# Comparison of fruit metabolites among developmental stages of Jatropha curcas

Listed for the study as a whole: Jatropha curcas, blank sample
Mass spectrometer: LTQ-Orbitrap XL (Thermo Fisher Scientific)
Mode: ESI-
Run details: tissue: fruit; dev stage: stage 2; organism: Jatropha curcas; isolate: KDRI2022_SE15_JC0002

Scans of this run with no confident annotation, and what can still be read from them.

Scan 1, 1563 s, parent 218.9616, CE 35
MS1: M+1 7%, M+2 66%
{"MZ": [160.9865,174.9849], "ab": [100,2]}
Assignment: Ion formula C8H5Cl2O3-; adduct and structure open. A better scan would help confirm this. Some main peaks are unassigned, so the spectrum may be mixed.

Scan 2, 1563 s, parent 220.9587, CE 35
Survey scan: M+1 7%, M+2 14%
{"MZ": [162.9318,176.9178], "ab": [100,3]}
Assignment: Ion formula C8H5Cl2O3-; adduct and structure open. What was isolated is the M+2 isotope of that ion.

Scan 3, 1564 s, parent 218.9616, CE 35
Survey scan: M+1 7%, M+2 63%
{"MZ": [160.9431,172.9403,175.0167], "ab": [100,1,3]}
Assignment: Best ion formula, uncertain: C8H5Cl2O3-. A better scan would help confirm this. Some main peaks are unassigned, so the spectrum may be mixed.
